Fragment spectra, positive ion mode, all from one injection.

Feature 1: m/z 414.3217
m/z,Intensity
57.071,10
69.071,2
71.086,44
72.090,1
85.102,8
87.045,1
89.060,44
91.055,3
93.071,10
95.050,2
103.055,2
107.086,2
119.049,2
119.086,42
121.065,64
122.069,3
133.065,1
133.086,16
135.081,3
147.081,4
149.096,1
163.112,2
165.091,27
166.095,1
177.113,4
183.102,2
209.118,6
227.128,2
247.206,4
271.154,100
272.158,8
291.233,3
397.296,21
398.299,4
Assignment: Ion formula C23H44NO5+; adduct and structure open. Retention time: 1.5 min.
Assigned peaks: 397.296 C23H41O5+ (NH3 lost); 209.118 C12H17O3+; 165.091 C10H13O2+; 121.065 C8H9O+; 119.086 C9H11+; 93.071 C7H9+; 85.102 C6H13+; 71.086 C5H11+; 57.071 C4H9+

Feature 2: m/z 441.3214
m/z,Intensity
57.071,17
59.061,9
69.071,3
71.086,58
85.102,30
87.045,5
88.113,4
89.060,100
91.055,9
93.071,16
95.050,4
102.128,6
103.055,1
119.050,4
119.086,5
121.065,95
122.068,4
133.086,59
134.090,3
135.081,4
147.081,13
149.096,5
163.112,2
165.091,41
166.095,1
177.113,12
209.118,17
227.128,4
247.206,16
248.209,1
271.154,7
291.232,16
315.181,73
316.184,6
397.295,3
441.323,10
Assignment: [M+H]+ of C25H44O6; a weak lead is CCCCCCCCCc1ccc(OCCOCCOCCOCCOCCO)cc1 or something close to it. Retention time: 1.5 min.
Assigned peaks: 441.323 C25H45O6+ precursor; 315.181 C16H27O6+; 291.232 C19H31O2+; 209.118 C12H17O3+; 165.091 C10H13O2+; 149.096 C10H13O+; 147.081 C10H11O+; 121.065 C8H9O+; 119.086 C9H11+; 93.071 C7H9+; 91.055 C7H7+; 87.045 C4H7O2+; 85.102 C6H13+; 71.086 C5H11+; 57.071 C4H9+
Candidates for C25H44O6 [M+H]+, with the chance of each: CCCCCCC(C)(C)c1ccc(OCCOCCOCCOCCOCCO)cc1 (23%); CCCCCCCCCc1ccc(OCCOCCOCCOCCOCCO)cc1 (22%); none of these (55%)

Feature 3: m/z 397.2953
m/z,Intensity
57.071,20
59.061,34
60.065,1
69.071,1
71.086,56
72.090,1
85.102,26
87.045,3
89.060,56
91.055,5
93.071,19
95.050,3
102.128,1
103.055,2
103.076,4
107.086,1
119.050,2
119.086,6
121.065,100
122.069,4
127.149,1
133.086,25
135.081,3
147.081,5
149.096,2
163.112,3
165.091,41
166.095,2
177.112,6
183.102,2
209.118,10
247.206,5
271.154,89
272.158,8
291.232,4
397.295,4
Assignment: [M+H]+ of C23H40O5; a weak lead is nonoxynol 4, CCCCCCCCCc1ccc(OCCOCCOCCOCCO)cc1 or something close to it. Retention time: 1.5 min.
Assigned peaks: 397.295 C23H41O5+ precursor; 247.206 C17H27O+; 209.118 C12H17O3+; 165.091 C10H13O2+; 147.081 C10H11O+; 121.065 C8H9O+; 119.086 C9H11+; 103.076 C5H11O2+; 93.071 C7H9+; 91.055 C7H7+; 85.102 C6H13+; 71.086 C5H11+; 57.071 C4H9+
Candidates for C23H40O5 [M+H]+, with the chance of each: CCCCCCC(C)(C)c1ccc(OCCOCCOCCOCCO)cc1 (8%); nonoxynol 4, CCCCCCCCCc1ccc(OCCOCCOCCOCCO)cc1 (7%); none of these (85%)

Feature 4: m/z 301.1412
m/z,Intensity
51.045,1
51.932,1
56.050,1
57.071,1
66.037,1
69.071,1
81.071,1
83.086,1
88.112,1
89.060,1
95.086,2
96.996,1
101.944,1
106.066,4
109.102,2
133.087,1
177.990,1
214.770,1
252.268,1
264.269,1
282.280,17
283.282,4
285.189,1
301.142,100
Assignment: Ion formula probably C16H22NaO4+. A better scan would help confirm this. Retention time: 1.5 min.

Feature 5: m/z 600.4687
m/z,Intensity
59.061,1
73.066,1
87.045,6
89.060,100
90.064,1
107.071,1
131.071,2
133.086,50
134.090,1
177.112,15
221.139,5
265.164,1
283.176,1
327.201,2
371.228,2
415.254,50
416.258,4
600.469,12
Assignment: [M+NH4]+ of C30H62O10; probably Polidocanol, CCCCCCCCCCCCOCCOCCOCCOCCOCCOCCOCCOCCOCCO or a near isomer. Class: Organooxygen compounds. Retention time: 1.5 min.
Assigned peaks: 600.469 C30H66NO10+ precursor; 415.254 C18H39O10+; 221.139 C10H21O5+; 177.112 C8H17O4+; 133.086 C6H13O3+; 89.060 C4H9O2+; 87.045 C4H7O2+
Candidates for C30H62O10 [M+NH4]+, with the chance of each: Polidocanol, CCCCCCCCCCCCOCCOCCOCCOCCOCCOCCOCCOCCOCCO (72%); none of these (28%)

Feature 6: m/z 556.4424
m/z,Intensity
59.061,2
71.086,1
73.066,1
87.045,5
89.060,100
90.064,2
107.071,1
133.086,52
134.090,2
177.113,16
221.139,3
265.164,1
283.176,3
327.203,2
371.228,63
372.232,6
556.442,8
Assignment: [M+NH4]+ of C28H58O9; probably Octaethylene glycol monododecyl ether, CCCCCCCCCCCCOCCOCCOCCOCCOCCOCCOCCOCCO or a near isomer. Retention time: 1.6 min.
Assigned peaks: 556.442 C28H62NO9+ precursor; 371.228 C16H35O9+; 177.113 C8H17O4+; 133.086 C6H13O3+; 89.060 C4H9O2+; 87.045 C4H7O2+
Candidates for C28H58O9 [M+NH4]+, with the chance of each: Octaethylene glycol monododecyl ether, CCCCCCCCCCCCOCCOCCOCCOCCOCCOCCOCCOCCO (74%); none of these (26%)

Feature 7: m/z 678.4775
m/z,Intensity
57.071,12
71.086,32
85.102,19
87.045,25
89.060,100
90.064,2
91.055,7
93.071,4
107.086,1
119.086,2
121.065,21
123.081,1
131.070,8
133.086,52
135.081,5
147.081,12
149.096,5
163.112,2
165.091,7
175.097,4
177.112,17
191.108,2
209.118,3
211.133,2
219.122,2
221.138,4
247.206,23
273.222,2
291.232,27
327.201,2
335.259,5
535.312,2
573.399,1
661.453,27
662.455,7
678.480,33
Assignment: [M+NH4]+ of C35H64O11; a weak lead is CC(C)CCCCCCc1ccc(OCCOCCOCCOCCOCCOCCOCCOCCOCCOCCO)cc1 or something close to it. Retention time: 1.6 min.
Assigned peaks: 678.480 C35H68NO11+ precursor; 335.259 C21H35O3+; 291.232 C19H31O2+; 247.206 C17H27O+; 177.112 C8H17O4+; 175.097 C8H15O4+; 165.091 C10H13O2+; 149.096 C10H13O+; 147.081 C10H11O+; 135.081 C9H11O+; 133.086 C6H13O3+; 131.070 C6H11O3+; 121.065 C8H9O+; 91.055 C7H7+; 89.060 C4H9O2+; 87.045 C4H7O2+; 85.102 C6H13+; 71.086 C5H11+; 57.071 C4H9+
Candidates for C35H64O11 [M+NH4]+, with the chance of each: CCCCCCCCCc1ccc(OCCOCCOCCOCCOCCOCCOCCOCCOCCOCCO)cc1 (29%); CCCCCCC(C)(C)c1ccc(OCCOCCOCCOCCOCCOCCOCCOCCOCCOCCO)cc1 (14%); CC(C)C(C)CC(C)(C)c1ccc(OCCOCCOCCOCCOCCOCCOCCOCCOCCOCCO)cc1 (6%); CC(C)CCCCCCc1ccc(OCCOCCOCCOCCOCCOCCOCCOCCOCCOCCO)cc1 (3%); none of these (48%)

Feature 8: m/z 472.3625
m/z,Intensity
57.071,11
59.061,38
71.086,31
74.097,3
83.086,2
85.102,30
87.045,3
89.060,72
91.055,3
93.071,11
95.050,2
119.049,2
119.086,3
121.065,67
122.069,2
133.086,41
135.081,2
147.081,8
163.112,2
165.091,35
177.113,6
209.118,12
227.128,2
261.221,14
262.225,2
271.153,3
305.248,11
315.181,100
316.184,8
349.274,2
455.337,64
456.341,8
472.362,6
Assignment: C26H50NO6+; most likely C26H46O6 as [M+NH4]+. No structure assigned. Retention time: 1.6 min.
Assigned peaks: 472.362 C26H50NO6+ precursor; 455.337 C26H47O6+ (NH3 lost); 315.181 C16H27O6+; 209.118 C12H17O3+; 165.091 C10H13O2+; 147.081 C10H11O+; 121.065 C8H9O+; 93.071 C7H9+; 85.102 C6H13+; 71.086 C5H11+; 57.071 C4H9+

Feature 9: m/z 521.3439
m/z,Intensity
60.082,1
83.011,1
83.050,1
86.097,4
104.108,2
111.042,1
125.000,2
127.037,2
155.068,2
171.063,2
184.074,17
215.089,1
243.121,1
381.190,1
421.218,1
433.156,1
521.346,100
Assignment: Tentatively the lipid LPC 18:2 (C26H50NO7P, [M+H]+). The selected precursor is its M+1 isotope peak. Retention time: 1.6 min.

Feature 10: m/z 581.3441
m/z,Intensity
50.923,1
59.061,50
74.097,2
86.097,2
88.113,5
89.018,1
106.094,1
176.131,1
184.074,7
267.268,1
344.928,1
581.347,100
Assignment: Ion formula probably C30H54KO8+. This ion alone may not settle the call. Retention time: 1.6 min.

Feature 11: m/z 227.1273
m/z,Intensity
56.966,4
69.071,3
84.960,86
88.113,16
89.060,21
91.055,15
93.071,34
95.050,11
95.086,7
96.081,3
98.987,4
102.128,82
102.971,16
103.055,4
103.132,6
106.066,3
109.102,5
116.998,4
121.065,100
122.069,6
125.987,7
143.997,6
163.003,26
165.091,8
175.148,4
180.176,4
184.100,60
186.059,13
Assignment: [M+H]+ of C12H18O4; best candidate, uncertain: 2-[2-(2-phenoxyethoxy)ethoxy]ethanol, OCCOCCOCCOc1ccccc1. Much of the strong signal is not assigned to this ion. Retention time: 1.6 min.

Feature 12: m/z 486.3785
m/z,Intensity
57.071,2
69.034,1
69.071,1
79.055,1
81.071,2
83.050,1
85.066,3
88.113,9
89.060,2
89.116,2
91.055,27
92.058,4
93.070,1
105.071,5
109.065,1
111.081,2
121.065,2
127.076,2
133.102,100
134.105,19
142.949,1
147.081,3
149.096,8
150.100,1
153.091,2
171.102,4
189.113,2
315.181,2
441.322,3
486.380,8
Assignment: Ion formula probably C27H52NO6+. A better scan would help confirm this. Retention time: 1.6 min.
Assigned peaks: 486.380 C27H52NO6+ precursor; 149.096 C10H13O+; 133.102 C10H13+; 105.071 C8H9+; 91.055 C7H7+

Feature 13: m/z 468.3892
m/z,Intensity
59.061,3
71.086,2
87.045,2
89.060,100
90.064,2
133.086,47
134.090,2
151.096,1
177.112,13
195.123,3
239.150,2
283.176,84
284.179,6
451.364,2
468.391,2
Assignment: C24H54NO7+; most likely C24H50O7 as [M+NH4]+. No structure assigned. Retention time: 1.7 min.
Assigned peaks: 468.391 C24H54NO7+ precursor; 283.176 C12H27O7+
Candidates for C24H50O7 [M+NH4]+, with the chance of each: Hexaethylene glycol monododecyl ether, CCCCCCCCCCCCOCCOCCOCCOCCOCCOCCO (38%); CCCCCCCCCCC(C)OCCOCCOCCOCCOCCOCCO (in silico) (5%); none of these (57%)

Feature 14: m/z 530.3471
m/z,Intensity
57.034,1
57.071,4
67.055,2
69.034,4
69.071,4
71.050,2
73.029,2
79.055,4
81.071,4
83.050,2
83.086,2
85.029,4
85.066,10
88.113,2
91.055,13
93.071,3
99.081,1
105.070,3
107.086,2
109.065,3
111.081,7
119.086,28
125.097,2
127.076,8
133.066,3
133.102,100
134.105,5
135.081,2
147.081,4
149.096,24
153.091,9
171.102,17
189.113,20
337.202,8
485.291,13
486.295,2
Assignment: C31H48NO6+; most likely C31H44O6 as [M+NH4]+. No structure assigned. A better scan would help confirm this. Retention time: 1.7 min.
Assigned peaks: 485.291 C29H41O6+ (C2H7N lost); 337.202 C19H29O5+; 189.113 C9H17O4+; 171.102 C9H15O3+; 153.091 C9H13O2+; 149.096 C10H13O+; 133.102 C10H13+; 127.076 C7H11O2+; 119.086 C9H11+; 111.081 C7H11O+; 91.055 C7H7+; 85.066 C5H9O+; 69.071 C5H9+

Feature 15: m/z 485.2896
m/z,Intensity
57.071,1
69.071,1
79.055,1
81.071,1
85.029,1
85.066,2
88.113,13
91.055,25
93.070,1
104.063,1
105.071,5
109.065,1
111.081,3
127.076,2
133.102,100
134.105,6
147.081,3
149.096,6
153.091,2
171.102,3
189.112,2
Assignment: [M+H]+ of C29H40O6, probably CCCc1ccc(C2OC(C(O)CO)C3OC(c4ccc(CCC)cc4)OC(CCC)C3O2)cc1. Retention time: 1.7 min.
Assigned peaks: 149.096 C10H13O+; 133.102 C10H13+; 105.071 C8H9+; 91.055 C7H7+ benzyl/tropylium
Candidates for C29H40O6 [M+H]+, with the chance of each: CCCc1ccc(C2OC(C(O)CO)C3OC(c4ccc(CCC)cc4)OC(CCC)C3O2)cc1 (74%); none of these (26%)

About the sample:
Species: Homo sapiens
Preparation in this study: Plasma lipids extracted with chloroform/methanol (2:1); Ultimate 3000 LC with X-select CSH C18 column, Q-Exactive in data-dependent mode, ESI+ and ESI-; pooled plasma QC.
Extract: chloroform/methanol (2:1)
Method: positive mode (ESI+)
Material: plasma
Study: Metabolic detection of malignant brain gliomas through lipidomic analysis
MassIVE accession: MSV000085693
